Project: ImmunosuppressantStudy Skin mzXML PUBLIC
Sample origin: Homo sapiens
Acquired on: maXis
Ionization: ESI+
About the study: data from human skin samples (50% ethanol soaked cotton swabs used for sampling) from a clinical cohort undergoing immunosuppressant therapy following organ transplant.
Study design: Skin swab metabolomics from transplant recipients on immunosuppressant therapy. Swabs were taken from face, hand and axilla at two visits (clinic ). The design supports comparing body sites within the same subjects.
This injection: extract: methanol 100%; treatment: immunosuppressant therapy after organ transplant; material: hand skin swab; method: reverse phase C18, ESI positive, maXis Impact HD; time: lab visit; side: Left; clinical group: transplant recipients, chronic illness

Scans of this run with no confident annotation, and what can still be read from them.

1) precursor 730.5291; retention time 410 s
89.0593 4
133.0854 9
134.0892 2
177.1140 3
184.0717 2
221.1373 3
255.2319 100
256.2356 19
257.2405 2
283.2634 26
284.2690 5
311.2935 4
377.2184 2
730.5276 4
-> [M+NH4]+ of C36H72O13; probably CCCCCCCCCCCCCC(=O)OCCOCCOCCOCCOCCOCCOCCOCCOCCOCCOCCO or a near isomer. Confidence 0.70.
Structure candidates for C36H72O13 [M+NH4]+, most likely first: CCCCCCCCCCCCCC(=O)OCCOCCOCCOCCOCCOCCOCCOCCOCCOCCOCCO, p=70%; something else, p=30%

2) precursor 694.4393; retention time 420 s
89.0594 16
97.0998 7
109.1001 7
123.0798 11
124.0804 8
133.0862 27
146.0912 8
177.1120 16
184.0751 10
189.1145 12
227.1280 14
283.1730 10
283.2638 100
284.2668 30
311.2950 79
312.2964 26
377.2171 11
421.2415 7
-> By mass alone: 89.0594 C4H9O2+. Commonly read as 89.0594 (polyethylene glycol unit), though other structures fit. No formula scored well. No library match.

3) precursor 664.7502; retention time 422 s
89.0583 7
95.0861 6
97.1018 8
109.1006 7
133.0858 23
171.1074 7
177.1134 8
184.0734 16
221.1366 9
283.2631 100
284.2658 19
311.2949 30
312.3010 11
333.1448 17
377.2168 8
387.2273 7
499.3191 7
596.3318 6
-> By mass alone: 109.1006 C8H13+, 97.1018 C7H13+, 95.0861 C7H11+. No formula scored well. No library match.

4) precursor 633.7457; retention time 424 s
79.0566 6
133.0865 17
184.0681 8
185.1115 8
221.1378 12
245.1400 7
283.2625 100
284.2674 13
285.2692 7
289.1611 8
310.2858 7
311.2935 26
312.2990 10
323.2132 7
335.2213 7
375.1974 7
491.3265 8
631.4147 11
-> By mass alone: 133.0865 C6H13O3+. Commonly read as 133.0865 (polyethylene glycol unit), though other structures fit. No formula scored well. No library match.

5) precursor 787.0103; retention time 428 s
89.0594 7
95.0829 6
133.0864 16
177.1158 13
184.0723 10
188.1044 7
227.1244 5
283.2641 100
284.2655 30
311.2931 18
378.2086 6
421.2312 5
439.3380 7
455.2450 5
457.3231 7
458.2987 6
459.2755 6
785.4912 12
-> By mass alone: 133.0864 C6H13O3+, 89.0594 C4H9O2+. Commonly read as 133.0864 (polyethylene glycol unit), though other structures fit. No formula scored well. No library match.

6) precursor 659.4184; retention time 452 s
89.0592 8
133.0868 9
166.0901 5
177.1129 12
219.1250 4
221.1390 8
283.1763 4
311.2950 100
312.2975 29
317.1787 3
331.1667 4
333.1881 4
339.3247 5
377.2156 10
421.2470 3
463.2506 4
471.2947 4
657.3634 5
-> By mass alone: 133.0868 C6H13O3+, 89.0592 C4H9O2+. No formula scored well. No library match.

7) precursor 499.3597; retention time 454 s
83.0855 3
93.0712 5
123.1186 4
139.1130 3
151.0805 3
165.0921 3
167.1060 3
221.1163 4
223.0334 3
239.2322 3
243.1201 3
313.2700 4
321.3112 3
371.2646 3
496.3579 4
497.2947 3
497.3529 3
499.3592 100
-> Ion formula probably C26H52NaO7+. This ion alone may not settle the call.

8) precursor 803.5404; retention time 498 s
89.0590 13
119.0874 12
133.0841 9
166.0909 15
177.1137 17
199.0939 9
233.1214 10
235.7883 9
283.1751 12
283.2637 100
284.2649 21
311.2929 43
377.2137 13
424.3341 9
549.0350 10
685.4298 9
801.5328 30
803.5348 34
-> The ion is C48H76NaO8+. A better scan would help confirm this. Confidence 0.96.

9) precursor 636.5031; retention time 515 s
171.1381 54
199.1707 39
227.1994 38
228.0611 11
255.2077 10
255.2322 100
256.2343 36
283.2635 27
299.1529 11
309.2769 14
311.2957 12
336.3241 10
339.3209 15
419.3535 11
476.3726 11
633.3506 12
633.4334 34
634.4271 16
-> C34H70NO9+; most likely C34H66O9 as [M+NH4]+. No structure assigned. A better scan would help confirm this. Confidence 0.90.
Structure candidates for C34H66O9 [M+NH4]+, most likely first: CCCCCCCCCCCCCC(=O)OCCOCCOCCOCCOCCOCCOC(=O)CCCCCCC (in silico), p=16%; CCCCCCCCCCCC(=O)OCCOCCOCCOCCOCCOCCOC(=O)CCCCCCCCC, p=3%; something else, p=81%

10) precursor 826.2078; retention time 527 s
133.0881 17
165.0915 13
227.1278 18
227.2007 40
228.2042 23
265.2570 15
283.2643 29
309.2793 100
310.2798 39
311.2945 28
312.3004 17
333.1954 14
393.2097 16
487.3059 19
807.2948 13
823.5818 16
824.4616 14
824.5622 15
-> No formula scored well. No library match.

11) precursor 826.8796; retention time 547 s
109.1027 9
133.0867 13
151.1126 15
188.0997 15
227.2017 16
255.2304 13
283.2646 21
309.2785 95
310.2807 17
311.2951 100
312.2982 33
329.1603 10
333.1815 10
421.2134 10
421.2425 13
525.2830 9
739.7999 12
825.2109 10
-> By mass alone: 151.1126 C10H15O+, 133.0867 C6H13O3+. No formula scored well. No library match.

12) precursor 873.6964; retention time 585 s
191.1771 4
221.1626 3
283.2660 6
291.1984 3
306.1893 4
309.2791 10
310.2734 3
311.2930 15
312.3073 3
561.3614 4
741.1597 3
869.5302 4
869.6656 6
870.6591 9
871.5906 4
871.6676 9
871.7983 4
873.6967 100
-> No formula scored well. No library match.

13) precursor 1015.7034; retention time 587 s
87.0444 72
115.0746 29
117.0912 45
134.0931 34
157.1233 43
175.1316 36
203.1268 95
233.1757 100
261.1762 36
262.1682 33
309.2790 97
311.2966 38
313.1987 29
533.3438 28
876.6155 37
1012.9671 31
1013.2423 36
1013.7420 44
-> By mass alone: 157.1233 C9H17O2+, 87.0444 C4H7O2+. No formula scored well. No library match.
